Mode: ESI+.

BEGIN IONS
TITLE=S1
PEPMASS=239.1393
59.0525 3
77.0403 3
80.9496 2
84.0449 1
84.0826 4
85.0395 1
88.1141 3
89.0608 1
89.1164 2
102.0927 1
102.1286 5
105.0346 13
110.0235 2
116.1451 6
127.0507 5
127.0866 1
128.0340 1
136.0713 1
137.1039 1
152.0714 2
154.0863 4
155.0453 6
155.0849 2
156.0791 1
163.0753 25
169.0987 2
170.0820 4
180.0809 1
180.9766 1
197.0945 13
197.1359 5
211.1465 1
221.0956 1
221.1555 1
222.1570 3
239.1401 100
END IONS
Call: By mass alone: 152.0714 C8H10NO2+, 110.0235 C5H4NO2+, 102.1286 C6H16N+. Eluted at 15.8 min.

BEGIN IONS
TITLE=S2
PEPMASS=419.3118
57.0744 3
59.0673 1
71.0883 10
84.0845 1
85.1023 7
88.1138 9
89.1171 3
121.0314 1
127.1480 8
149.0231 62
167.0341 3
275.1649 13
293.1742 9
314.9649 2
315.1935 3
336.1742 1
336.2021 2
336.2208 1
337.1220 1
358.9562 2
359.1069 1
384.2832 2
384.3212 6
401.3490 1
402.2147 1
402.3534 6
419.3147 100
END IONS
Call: [M+H]+ of C26H42O4; a weak lead is Diisononyl phthalate, CC(C)CCCCCCOC(=O)c1ccccc1C(=O)OCCCCCCC(C)C or something close to it. This scan alone may not settle the call. (p = 0.69). Eluted at 15.9 min.
Peak formulas, by exact mass: 85.1023 = C6H13+; 127.1480 = C9H19+; 149.0231 = C8H5O3+; 167.0341 = C8H7O4+; 275.1649 = C17H23O3+; 293.1742 = C17H25O4+; 419.3147 = C26H43O4+ (precursor)
Possible structures for C26H42O4 [M+H]+ (probability): Diisononyl phthalate, CC(C)CCCCCCOC(=O)c1ccccc1C(=O)OCCCCCCC(C)C: 0.69; Bis(3,5,5-trimethylhexyl) phthalate, CC(CCOC(=O)c1ccccc1C(=O)OCCC(C)CC(C)(C)C)CC(C)(C)C: 0.06; something else: 0.25

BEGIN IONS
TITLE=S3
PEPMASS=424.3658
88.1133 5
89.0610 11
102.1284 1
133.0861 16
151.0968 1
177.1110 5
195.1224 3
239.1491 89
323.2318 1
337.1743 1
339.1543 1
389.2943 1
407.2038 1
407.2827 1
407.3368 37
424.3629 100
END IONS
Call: Ion formula probably C22H50NO6+. (p = 0.53). Eluted at 16.0 min.
Peak formulas, by exact mass: 239.1491 = C10H23O6+; 407.3368 = C22H47O6+; 424.3629 = C22H50NO6+ (precursor)
Possible structures for C22H46O6 [M+NH4]+ (probability): Laureth-5, CCCCCCCCCCCCOCCOCCOCCOCCOCCO: 0.20; something else: 0.80

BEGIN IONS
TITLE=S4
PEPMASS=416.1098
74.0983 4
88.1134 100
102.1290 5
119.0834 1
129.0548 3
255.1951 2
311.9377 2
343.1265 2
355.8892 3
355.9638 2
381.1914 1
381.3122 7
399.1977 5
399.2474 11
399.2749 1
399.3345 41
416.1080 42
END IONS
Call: By mass alone: 102.1290 C6H16N+, 88.1134 C5H14N+. Eluted at 16.2 min.

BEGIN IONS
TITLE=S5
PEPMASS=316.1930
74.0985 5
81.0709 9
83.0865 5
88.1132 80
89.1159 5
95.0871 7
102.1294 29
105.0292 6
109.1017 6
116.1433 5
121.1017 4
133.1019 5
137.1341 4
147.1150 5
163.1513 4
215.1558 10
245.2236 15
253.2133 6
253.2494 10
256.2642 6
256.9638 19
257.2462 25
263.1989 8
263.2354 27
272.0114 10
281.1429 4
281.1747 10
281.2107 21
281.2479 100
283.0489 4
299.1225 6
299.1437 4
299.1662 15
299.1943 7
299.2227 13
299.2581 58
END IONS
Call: Mass differences fit NH3 to 299.1662. By mass alone: 133.1019 C10H13+, 116.1433 C7H18N+, 109.1017 C8H13+, 88.1132 C5H14N+, 83.0865 C6H11+, 81.0709 C6H9+. Eluted at 17.4 min.

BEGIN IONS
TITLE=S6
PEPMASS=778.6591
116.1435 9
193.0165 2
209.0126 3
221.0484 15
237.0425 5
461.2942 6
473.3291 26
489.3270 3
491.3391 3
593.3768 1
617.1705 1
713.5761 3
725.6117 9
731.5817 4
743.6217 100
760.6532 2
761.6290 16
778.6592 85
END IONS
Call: Mass differences fit H2O + NH3 to 743.6217. By mass alone: 116.1435 C7H18N+. Eluted at 17.7 min.

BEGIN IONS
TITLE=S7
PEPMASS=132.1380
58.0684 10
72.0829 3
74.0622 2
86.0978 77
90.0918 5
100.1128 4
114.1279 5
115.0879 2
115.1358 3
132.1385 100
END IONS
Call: Likely formula C7H17NO ([M+H]+, ion C7H18NO+). Class: Organonitrogen compounds. (p = 0.79). Eluted at 17.8 min.
Peak formulas, by exact mass: 86.0978 = C5H12N+; 90.0918 = C4H12NO+; 100.1128 = C6H14N+; 114.1279 = C7H16N+; 132.1385 = C7H18NO+ (precursor)
Possible structures for C7H17NO [M+H]+ (probability): N-methyl-N-propylpropan-1-amine oxide, CCC[N+](C)([O-])CCC (in silico): 0.13; something else: 0.87

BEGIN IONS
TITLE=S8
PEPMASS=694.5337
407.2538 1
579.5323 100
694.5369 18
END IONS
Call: Ion formula probably C37H77NO8P+. This scan alone may not settle the call. Eluted at 17.8 min.

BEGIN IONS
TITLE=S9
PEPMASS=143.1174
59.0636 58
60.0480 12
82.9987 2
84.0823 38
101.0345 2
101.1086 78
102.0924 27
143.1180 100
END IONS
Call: The ion is C7H15N2O+. Eluted at 18.0 min.

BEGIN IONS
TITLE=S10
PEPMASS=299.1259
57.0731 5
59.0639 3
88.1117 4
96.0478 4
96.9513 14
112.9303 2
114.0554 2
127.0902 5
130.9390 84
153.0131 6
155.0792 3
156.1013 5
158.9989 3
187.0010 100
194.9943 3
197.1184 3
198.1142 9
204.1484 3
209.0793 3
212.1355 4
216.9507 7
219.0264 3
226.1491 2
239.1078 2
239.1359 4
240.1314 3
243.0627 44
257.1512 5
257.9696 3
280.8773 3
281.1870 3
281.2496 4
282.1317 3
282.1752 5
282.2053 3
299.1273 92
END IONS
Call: Likely formula C12H27O2PS2 ([M+H]+, ion C12H28O2PS2+). This scan alone may not settle the call. (p = 0.78). Eluted at 18.1 min.
Peak formulas, by exact mass: 96.9513 = H2O2PS+; 130.9390 = H4O2PS2+; 153.0131 = C4H10O2PS+; 187.0010 = C4H12O2PS2+; 243.0627 = C8H20O2PS2+; 299.1273 = C12H28O2PS2+ (precursor)
Possible structures for C12H27O2PS2 [M+H]+ (probability): 1-bis(butylsulfanyl)phosphoryloxybutane, CCCCOP(=O)(SCCCC)SCCCC: 0.12; CC(C)COP(=O)(SCC(C)C)SCC(C)C: 0.09; something else: 0.79

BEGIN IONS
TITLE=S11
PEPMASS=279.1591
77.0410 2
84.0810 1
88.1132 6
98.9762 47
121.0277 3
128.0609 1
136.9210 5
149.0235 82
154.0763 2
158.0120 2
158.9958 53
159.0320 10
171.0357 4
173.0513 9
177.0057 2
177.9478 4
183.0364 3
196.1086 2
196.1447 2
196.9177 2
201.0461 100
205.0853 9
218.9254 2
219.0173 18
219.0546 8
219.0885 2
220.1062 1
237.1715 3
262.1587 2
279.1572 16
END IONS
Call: Likely calcium adduct ion: CaC10H27N2O4+. (p = 0.73). Eluted at 18.2 min.

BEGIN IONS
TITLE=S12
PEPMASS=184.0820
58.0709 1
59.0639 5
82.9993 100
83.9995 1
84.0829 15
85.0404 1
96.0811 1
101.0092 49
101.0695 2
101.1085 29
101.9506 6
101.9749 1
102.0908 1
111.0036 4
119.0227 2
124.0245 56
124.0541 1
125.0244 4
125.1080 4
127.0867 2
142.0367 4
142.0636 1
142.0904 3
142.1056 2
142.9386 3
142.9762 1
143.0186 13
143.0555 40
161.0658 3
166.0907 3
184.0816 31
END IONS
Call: Not annotated. Eluted at 18.4 min.

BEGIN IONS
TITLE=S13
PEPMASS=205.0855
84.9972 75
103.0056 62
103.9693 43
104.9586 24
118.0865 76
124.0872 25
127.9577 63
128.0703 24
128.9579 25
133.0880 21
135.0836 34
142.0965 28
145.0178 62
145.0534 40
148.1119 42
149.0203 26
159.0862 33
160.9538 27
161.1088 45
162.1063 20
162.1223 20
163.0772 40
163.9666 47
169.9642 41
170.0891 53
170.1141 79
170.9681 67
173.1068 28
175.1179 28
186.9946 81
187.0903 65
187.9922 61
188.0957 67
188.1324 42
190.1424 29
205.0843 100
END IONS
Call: Ion formula probably C12H13O3+. The call may need more than this one scan. Some main peaks are unassigned, so the spectrum may be mixed. Eluted at 18.6 min.

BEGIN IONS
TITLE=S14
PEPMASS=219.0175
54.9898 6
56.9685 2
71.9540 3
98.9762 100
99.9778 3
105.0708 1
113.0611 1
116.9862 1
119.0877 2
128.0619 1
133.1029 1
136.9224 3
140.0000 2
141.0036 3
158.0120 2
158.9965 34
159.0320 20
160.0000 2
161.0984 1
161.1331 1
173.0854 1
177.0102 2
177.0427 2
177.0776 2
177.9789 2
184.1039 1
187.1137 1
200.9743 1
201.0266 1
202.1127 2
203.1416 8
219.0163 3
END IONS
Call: Likely metal adduct ion. (p = 0.66). Eluted at 18.7 min.

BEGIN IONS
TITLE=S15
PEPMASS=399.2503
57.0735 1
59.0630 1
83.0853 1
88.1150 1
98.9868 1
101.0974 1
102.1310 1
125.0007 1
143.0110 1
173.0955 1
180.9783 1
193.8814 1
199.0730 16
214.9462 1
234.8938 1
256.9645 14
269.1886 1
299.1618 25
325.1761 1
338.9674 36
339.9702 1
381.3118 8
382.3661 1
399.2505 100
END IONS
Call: Ion formula probably C18H40O7P+. Eluted at 18.8 min.

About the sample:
Organism or sample type: Homo sapiens
Study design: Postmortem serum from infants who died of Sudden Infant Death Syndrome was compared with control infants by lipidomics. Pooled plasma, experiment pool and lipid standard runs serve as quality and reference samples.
Sample metadata: method: positive mode; clinical group: Sudden Infant Death Syndrome; material: postmortem serum
Dataset: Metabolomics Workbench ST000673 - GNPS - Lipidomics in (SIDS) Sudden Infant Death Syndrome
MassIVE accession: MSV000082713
